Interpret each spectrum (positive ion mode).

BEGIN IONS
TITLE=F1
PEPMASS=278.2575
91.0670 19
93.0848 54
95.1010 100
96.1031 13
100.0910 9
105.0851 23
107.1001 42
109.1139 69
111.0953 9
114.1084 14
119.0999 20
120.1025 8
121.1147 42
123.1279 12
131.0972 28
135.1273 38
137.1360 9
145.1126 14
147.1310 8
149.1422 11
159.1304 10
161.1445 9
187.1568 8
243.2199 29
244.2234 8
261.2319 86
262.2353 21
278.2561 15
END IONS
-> Precursor loses NH3 to 261.2319, H2O + NH3 to 243.2199. tR 4.3 min.

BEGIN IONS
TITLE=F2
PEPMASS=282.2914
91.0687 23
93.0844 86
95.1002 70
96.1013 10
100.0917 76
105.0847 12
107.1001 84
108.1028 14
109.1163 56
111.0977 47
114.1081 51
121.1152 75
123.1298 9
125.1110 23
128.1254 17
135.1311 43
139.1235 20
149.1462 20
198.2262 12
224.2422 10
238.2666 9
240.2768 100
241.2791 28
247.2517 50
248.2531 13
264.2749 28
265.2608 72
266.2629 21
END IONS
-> Precursor loses H2O + NH3 to 247.2517. tR 5.5 min.

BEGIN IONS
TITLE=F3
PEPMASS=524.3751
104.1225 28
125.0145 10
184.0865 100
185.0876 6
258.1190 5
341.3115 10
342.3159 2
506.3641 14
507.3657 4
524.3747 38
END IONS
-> Composition C26H55NO7P+; not identified further. Likely class: Glycerophospholipids. This scan alone may not settle the call. tR 4.3 min.
Assigned peaks: 506.3641: C26H53NO6P+ (H2O lost); 524.3747: C26H55NO7P+ precursor

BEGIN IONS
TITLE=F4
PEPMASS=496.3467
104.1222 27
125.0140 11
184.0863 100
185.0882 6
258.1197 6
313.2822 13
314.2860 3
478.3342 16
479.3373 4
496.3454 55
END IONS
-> Best ion formula, uncertain: C24H51NO7P+. This scan alone may not settle the call. tR 3.6 min.
Assigned peaks: 478.3342: C24H49NO6P+ (H2O lost); 496.3454: C24H51NO7P+ precursor

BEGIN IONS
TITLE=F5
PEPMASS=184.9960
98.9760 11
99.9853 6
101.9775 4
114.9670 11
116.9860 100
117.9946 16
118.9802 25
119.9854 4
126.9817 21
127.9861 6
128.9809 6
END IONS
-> Reads as inorganic or metal-containing ion. tR 10.0 min.

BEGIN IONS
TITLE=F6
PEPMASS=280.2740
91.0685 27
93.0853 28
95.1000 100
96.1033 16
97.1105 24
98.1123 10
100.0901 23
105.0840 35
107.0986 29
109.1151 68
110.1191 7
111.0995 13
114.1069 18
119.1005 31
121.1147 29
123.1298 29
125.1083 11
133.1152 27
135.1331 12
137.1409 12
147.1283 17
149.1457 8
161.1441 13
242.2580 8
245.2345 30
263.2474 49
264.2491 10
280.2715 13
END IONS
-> Precursor loses NH3 to 263.2474, H2O + NH3 to 245.2345. tR 4.7 min.

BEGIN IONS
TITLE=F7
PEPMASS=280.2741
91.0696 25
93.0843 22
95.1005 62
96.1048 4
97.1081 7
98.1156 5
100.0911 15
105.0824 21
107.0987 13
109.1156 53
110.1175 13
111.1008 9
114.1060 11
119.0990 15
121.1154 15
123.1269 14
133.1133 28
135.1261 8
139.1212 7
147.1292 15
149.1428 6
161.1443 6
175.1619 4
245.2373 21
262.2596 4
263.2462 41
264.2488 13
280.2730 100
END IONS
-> Precursor loses NH3 to 263.2462, H2O + NH3 to 245.2373. tR 5.1 min.

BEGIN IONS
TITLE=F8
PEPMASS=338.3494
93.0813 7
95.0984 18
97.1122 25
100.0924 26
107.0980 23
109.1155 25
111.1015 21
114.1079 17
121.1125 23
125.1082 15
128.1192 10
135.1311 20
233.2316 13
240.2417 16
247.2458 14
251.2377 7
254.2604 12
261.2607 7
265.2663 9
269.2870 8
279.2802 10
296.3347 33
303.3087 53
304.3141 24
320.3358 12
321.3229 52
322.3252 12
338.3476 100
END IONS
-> Precursor loses NH3 to 321.3229, H2O to 320.3358, H2O + NH3 to 303.3087. tR 7.3 min.

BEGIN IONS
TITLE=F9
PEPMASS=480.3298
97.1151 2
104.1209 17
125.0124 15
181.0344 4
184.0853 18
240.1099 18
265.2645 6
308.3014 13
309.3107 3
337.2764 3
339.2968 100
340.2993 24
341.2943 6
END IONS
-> Best ion formula, uncertain: C27H46NO6+. The call may need more than this one scan. tR 3.8 min.

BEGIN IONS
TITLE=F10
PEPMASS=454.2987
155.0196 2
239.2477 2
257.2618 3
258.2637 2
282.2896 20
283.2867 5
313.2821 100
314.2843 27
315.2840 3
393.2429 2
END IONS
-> Composition C21H45NO7P+; not identified further. This scan alone may not settle the call. tR 3.6 min.

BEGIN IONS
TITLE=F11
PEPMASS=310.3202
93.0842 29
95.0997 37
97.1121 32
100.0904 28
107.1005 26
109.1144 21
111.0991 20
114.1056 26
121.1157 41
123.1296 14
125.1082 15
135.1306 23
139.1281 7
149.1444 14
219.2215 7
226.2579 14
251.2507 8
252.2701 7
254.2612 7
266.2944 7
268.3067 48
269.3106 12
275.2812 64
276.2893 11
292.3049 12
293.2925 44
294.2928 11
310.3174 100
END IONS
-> Precursor loses NH3 to 293.2925, H2O + NH3 to 275.2812, C2H2O to 268.3067. tR 6.4 min.

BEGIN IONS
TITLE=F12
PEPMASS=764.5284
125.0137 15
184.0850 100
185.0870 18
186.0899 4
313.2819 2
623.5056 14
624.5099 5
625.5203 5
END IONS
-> Best ion formula, uncertain: C43H75NO8P+. Likely class: Glycerophospholipids. tR 7.0 min.
Assigned peaks: 623.5056: C41H67O4+; 625.5203: C41H69O4+

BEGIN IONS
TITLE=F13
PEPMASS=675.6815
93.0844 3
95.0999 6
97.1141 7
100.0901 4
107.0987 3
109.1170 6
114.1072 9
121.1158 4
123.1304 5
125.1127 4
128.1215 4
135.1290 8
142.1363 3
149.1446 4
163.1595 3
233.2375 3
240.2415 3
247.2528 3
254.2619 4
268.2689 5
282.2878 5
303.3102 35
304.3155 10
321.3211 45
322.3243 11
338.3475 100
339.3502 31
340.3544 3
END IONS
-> Best ion formula, uncertain: C44H87N2O2+. This ion alone may not settle the call. Much of the strong signal is not assigned to this ion. tR 7.2 min.

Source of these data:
Source: Mus musculus
Acquired on: micrOTOF-Q II
Preparation in this study: Heart tissue extracted into aqueous and organic phases; analysed by LC-MS on a micrOTOF-Q II.
Sample: material: heart tissue; treatment: infected with Trypanosoma cruzi; extract: organic; strain: C3H/HeJ
Study: Determinants of Chagas disease progression
